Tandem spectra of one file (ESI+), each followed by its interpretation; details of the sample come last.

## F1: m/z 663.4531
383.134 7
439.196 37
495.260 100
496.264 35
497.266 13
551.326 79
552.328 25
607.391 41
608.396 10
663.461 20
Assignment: Best ion formula, uncertain: C42H64O4P+. This ion alone may not settle the call. Some main peaks are unassigned, so the spectrum may be mixed. Observed at 8.4 min.

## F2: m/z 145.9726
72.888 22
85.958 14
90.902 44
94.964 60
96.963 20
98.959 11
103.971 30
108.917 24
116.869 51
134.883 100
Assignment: Reads as inorganic or metal-containing ion. Estimated probability 0.80. Observed at 9.7 min.

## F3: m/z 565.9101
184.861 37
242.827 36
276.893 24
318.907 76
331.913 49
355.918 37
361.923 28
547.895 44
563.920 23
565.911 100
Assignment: Reads as inorganic or metal-containing ion. Estimated probability 0.80. Observed at 9.3 min.

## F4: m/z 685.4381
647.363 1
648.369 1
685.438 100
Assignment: Best ion formula, uncertain: C42H63NaO4P+. This ion alone may not settle the call. Observed at 7.7 min.

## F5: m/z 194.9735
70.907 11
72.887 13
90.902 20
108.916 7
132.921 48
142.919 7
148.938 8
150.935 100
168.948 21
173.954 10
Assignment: Reads as inorganic or metal-containing ion. Estimated probability 0.80. Observed at 9.7 min.

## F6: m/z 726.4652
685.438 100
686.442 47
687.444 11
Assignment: Tentative formulas, best first: C35H68NO14+ 0.09. Observed at 8.5 min.

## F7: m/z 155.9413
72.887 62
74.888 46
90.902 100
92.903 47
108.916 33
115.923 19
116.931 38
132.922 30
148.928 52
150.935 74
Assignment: Reads as inorganic or metal-containing ion. Estimated probability 0.80. Observed at 9.6 min.

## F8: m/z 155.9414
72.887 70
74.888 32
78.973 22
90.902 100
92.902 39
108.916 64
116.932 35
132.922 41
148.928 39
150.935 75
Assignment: Reads as inorganic or metal-containing ion. Estimated probability 0.80. Observed at 9.6 min.

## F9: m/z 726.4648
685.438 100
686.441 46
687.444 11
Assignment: Tentative formulas, best first: C35H68NO14+ 0.09. Observed at 8.4 min.

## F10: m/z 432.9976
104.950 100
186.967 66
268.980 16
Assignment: Reads as inorganic or metal-containing ion. Estimated probability 0.80. Observed at 9.4 min.

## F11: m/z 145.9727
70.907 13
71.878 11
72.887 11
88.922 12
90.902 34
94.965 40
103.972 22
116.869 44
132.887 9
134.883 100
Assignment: Reads as inorganic or metal-containing ion. Estimated probability 0.80. Observed at 9.8 min.

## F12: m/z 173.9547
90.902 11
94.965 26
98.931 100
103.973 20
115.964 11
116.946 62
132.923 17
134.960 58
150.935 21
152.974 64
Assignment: Reads as inorganic or metal-containing ion. Estimated probability 0.80. Observed at 9.7 min.

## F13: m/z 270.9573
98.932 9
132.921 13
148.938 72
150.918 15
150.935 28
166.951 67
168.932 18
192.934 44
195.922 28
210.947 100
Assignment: Reads as inorganic or metal-containing ion. Estimated probability 0.80. Observed at 9.7 min.

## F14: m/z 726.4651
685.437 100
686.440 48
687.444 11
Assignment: Tentative formulas, best first: C35H68NO14+ 0.09. Observed at 8.4 min.

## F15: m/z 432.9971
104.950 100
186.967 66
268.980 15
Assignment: Reads as inorganic or metal-containing ion. Estimated probability 0.80. Observed at 9.5 min.

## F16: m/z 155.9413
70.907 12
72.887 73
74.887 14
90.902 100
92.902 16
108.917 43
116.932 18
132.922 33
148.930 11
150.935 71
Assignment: Reads as inorganic or metal-containing ion. Estimated probability 0.80. Observed at 9.6 min.

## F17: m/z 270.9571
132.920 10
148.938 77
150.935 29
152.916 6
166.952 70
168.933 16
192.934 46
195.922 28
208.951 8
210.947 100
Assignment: Reads as inorganic or metal-containing ion. Estimated probability 0.80. Observed at 9.7 min.

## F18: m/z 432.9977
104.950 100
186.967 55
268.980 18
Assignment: Reads as inorganic or metal-containing ion. Estimated probability 0.80. Observed at 9.5 min.

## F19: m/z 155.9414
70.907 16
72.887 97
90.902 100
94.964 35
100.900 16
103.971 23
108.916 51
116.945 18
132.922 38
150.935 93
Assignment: Reads as inorganic or metal-containing ion. Estimated probability 0.80. Observed at 9.7 min.

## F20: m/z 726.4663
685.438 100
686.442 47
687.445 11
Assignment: Tentative formulas, best first: C35H68NO14+ 0.09. Observed at 8.4 min.

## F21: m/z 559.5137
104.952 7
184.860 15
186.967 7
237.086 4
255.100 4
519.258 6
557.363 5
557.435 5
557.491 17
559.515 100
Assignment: Reads as inorganic or metal-containing ion. This scan alone may not settle the call. Estimated probability 0.65. Observed at 7.6 min.

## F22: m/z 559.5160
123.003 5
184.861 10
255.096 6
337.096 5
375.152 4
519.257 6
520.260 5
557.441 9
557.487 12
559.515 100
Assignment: Reads as inorganic or metal-containing ion. This scan alone may not settle the call. Estimated probability 0.72. Observed at 7.7 min.

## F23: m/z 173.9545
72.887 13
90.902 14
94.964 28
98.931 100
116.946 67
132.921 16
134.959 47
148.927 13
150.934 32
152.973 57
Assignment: Reads as inorganic or metal-containing ion. Estimated probability 0.80. Observed at 9.7 min.

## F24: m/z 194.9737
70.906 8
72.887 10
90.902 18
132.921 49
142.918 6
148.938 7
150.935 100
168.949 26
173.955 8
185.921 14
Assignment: Reads as inorganic or metal-containing ion. Estimated probability 0.80. Observed at 9.6 min.

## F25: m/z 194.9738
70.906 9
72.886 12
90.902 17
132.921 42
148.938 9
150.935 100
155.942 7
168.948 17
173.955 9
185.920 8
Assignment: Reads as inorganic or metal-containing ion. Estimated probability 0.80. Observed at 9.6 min.

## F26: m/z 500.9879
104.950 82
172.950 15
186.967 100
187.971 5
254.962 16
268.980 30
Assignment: Reads as inorganic or metal-containing ion. Estimated probability 0.80. Observed at 9.5 min.

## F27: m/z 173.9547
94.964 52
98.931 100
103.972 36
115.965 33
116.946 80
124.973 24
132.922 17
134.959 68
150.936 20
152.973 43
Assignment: Reads as inorganic or metal-containing ion. Estimated probability 0.80. Observed at 9.7 min.

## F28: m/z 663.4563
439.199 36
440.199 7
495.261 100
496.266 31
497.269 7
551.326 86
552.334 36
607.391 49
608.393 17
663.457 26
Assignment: Best ion formula, uncertain: C42H64O4P+. This ion alone may not settle the call. Observed at 8.4 min.

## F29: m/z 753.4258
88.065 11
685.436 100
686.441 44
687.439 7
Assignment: No annotation. Observed at 8.5 min.

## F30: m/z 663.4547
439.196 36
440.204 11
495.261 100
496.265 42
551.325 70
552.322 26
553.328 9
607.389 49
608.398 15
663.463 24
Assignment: Best ion formula, uncertain: C42H64O4P+. This ion alone may not settle the call. Observed at 8.4 min.

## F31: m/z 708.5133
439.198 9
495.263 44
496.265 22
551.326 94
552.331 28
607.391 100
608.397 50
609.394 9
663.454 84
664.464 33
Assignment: Neutral losses: C2H7N to 663.454. Tentative formulas, best first: C37H76NO7P2+ 0.14. Observed at 8.4 min.

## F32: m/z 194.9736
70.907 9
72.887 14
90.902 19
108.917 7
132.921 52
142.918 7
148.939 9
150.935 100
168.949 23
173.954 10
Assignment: Reads as inorganic or metal-containing ion. Estimated probability 0.80. Observed at 9.7 min.

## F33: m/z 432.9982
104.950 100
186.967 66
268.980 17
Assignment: Reads as inorganic or metal-containing ion. Estimated probability 0.80. Observed at 9.4 min.

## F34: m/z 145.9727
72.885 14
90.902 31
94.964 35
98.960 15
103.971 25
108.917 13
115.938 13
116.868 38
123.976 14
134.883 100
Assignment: Reads as inorganic or metal-containing ion. Estimated probability 0.80. Observed at 9.7 min.

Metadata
Acquired on: impact HD
This injection: run type: pooled QC
Data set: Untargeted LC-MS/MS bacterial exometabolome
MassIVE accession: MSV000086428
